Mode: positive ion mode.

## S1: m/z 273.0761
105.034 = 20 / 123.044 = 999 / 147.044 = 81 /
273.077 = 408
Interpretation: Composition C15H13O5+; not identified further. This scan alone may not settle the call. tR 764 s.
Peak assignments: 123.044 C7H7O2+ | 147.044 C9H7O2+ | 273.077 C15H13O5+ precursor

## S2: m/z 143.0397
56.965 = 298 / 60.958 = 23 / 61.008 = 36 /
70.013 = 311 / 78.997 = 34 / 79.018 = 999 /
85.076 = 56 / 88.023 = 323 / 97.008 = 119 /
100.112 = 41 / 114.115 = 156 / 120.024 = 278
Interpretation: Not annotated. tR 772 s.

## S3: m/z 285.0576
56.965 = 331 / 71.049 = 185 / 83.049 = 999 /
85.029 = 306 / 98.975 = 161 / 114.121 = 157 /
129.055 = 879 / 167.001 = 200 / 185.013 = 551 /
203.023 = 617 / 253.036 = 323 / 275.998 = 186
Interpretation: Fragments with one fitting formula: 129.055 C6H9O3+, 85.029 C4H5O2+, 83.049 C5H7O+, 71.049 C4H7O+. tR 835 s.

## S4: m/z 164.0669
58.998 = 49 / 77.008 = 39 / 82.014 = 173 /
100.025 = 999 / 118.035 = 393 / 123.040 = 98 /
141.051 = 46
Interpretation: Likely magnesium adduct ion: MgC6H10N3O+. tR 963 s.

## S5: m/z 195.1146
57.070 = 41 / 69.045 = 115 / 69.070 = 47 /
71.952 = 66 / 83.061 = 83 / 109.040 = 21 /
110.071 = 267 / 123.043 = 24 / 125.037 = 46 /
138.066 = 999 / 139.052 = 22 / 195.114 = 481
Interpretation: Best ion formula, uncertain: C8H20O3P+. This spectrum alone may not be enough to confirm it. tR 968 s.

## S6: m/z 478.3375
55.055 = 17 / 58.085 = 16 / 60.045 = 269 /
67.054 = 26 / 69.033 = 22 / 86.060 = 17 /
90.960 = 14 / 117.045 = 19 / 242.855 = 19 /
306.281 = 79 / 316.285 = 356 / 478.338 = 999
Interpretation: Best ion formula, uncertain: C24H48NO8+. tR 977 s.
Peak assignments: 55.055 C4H7+ | 60.045 C2H6NO+ | 67.054 C5H7+ | 69.033 C4H5O+ | 86.060 C4H8NO+ | 316.285 C18H38NO3+ | 478.338 C24H48NO8+ precursor

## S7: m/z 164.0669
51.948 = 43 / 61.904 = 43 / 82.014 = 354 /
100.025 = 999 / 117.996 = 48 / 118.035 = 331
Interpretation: Likely magnesium adduct ion: MgC6H10N3O+. tR 983 s.

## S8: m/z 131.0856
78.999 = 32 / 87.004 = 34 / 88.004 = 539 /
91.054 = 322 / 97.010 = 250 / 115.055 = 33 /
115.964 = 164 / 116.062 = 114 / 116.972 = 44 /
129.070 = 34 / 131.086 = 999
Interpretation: Best ion formula, uncertain: C10H11+. tR 1007 s.

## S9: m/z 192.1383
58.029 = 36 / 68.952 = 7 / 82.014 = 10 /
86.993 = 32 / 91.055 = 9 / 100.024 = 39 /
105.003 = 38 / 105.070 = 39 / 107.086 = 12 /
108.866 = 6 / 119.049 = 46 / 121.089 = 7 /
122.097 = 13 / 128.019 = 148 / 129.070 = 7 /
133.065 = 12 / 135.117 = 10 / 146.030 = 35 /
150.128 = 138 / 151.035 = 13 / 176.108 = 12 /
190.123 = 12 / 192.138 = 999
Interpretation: C12H18NO+; most likely C12H17NO as [M+H]+. No structure assigned. tR 1010 s.

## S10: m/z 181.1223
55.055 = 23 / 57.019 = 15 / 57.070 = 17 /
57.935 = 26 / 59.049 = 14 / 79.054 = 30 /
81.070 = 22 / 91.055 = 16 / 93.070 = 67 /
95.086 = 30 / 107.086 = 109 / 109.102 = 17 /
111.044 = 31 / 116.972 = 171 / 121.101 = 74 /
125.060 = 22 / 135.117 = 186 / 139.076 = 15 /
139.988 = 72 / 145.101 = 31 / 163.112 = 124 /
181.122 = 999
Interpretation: [M+H]+ of C11H16O2, probably Dihydroactinidiolide, CC1(C)CCCC2(C)OC(=O)C=C12. Class: Benzofurans. tR 1013 s.
Chance of each structure for C11H16O2 [M+H]+: Dihydroactinidiolide, CC1(C)CCCC2(C)OC(=O)C=C12 0.83 | none of these 0.17
Peak assignments: 55.055 C4H7+ | 57.070 C4H9+ | 59.049 C3H7O+ | 79.054 C6H7+ | 81.070 C6H9+ | 91.055 C7H7+ loss of C4H10O2 | 93.070 C7H9+ loss of C4H8O2 | 95.086 C7H11+ loss of C4H6O2 | 107.086 C8H11+ loss of C3H6O2 | 109.102 C8H13+ loss of C3H4O2 | 111.044 C6H7O2+ loss of C5H10 | 121.101 C9H13+ loss of C2H4O2 | 125.060 C7H9O2+ loss of C4H8 | 135.117 C10H15+ loss of CH2O2 | 139.076 C8H11O2+ loss of C3H6 | 145.101 C11H13+ loss of 2 H2O | 163.112 C11H15O+ loss of H2O | 181.122 C11H17O2+ precursor

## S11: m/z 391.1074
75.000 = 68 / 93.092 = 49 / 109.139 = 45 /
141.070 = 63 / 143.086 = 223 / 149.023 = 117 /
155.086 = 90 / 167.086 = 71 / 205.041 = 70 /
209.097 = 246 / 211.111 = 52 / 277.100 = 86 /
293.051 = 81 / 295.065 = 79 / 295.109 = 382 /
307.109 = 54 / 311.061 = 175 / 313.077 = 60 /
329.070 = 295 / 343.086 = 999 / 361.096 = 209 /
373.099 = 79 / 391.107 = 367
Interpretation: Losses from the precursor: CH2O to 361.096. Fragments with one fitting formula: 155.086 C12H11+, 149.023 C8H5O3+, 143.086 C11H11+, 141.070 C11H9+. Ranked ion formulas (unconfirmed): C21H21NaO4P+ (82% of fragment height). tR 1015 s.

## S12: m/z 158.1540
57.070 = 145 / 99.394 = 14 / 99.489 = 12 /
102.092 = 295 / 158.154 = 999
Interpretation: C9H20NO+; most likely C9H19NO as [M+H]+. No structure assigned. tR 1019 s.
Peak assignments: 57.070 C4H9+ | 102.092 C5H12NO+ loss of C4H8 | 158.154 C9H20NO+ precursor

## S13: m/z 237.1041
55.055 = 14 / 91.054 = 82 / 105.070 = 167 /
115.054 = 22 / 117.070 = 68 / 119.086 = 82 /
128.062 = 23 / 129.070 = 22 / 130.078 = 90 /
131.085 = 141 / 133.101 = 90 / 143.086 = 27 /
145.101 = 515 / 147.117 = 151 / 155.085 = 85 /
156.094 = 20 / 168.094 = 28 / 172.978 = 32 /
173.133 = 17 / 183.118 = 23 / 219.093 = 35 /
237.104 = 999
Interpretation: Ranked ion formulas (unconfirmed): C14H18ClO+ (94% of fragment height). Assuming C14H18ClO+: fragments: 219.093 C14H16Cl+, 183.118 C14H15+, 155.085 C12H11+, 147.117 C11H15+, 145.101 C11H13+, 143.086 C11H11+, 133.101 C10H13+, 131.085 C10H11+, 129.070 C10H9+, 119.086 C9H11+, 117.070 C9H9+, 115.054 C9H7+, 105.070 C8H9+, 91.054 C7H7+. tR 1025 s.

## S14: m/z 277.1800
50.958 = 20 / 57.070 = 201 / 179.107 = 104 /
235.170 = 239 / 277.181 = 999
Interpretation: Tentatively (2,6-ditert-butyl-4-formylphenyl) acetate, CC(=O)Oc1c(C(C)(C)C)cc(C=O)cc1C(C)(C)C or a related isomer (C17H24O3, [M+H]+). tR 1029 s.
Chance of each structure for C17H24O3 [M+H]+: (2,6-ditert-butyl-4-formylphenyl) acetate, CC(=O)Oc1c(C(C)(C)C)cc(C=O)cc1C(C)(C)C 0.29 | (2,4-ditert-butyl-6-formylphenyl) acetate, CC(=O)Oc1c(C=O)cc(C(C)(C)C)cc1C(C)(C)C 0.05 | (3,6-ditert-butyl-2-formylphenyl) acetate, CC(=O)Oc1c(C(C)(C)C)ccc(C(C)(C)C)c1C=O 0.03 | CC(=O)OC=C1C=C(C(C)(C)C)C(=O)C(C(C)(C)C)=C1 0.03 | none of these 0.60
Peak assignments: 57.070 C4H9+ | 179.107 C11H15O2+ loss of C6H10O | 235.170 C15H23O2+ loss of C2H2O | 277.181 C17H25O3+ precursor

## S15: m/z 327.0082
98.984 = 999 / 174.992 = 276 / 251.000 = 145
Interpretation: Best ion formula, uncertain: C9H19Cl3O4P+. tR 1039 s.
Chance of each structure for C9H18Cl3O4P [M+H]+: Tris(2-chloropropyl) phosphate, CC(Cl)COP(=O)(OCC(C)Cl)OCC(C)Cl 0.39 | Tris(1-chloro-2-propyl)phosphate, CC(CCl)OP(=O)(OC(C)CCl)OC(C)CCl 0.17 | bis(1-chloropropan-2-yl) 2-chloropropyl phosphate, CC(Cl)COP(=O)(OC(C)CCl)OC(C)CCl 0.06 | 1-chloropropan-2-yl bis(2-chloropropyl) phosphate, CC(Cl)COP(=O)(OCC(C)Cl)OC(C)CCl 0.04 | Tris(3-chloropropyl) phosphate, O=P(OCCCCl)(OCCCCl)OCCCCl 0.04 | none of these 0.30

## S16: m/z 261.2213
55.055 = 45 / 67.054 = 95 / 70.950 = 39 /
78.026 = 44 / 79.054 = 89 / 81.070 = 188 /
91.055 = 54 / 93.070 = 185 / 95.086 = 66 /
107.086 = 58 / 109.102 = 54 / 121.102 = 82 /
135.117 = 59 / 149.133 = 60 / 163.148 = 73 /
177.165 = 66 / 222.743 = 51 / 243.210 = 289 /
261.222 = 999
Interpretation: A weak lead: FA 18:3, C18H30O2, [M+H-H2O]+. tR 1040 s.
Peak assignments: 55.055 C4H7+ | 67.054 C5H7+ | 79.054 C6H7+ | 81.070 C6H9+ | 91.055 C7H7+ | 93.070 C7H9+ | 95.086 C7H11+ | 107.086 C8H11+ | 109.102 C8H13+ | 121.102 C9H13+ | 135.117 C10H15+ | 149.133 C11H17+ | 163.148 C12H19+ loss of C6H10O | 243.210 C18H27+ loss of H2O | 261.222 C18H29O+ precursor

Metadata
Species: Camellia sinensis
MS platform: Thermo Q-Exactive Focus
Study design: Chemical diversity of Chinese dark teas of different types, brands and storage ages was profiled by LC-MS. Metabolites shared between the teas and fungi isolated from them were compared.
Material: dark tea leaves
Factory: Guangxi Wuzhou Maosheng Tea Industry Co. Ltd
Treatment: Liubao tea
Time: 6 years storage
Project: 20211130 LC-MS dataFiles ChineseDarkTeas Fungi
Tags: Chinese dark teas, fungi
Repository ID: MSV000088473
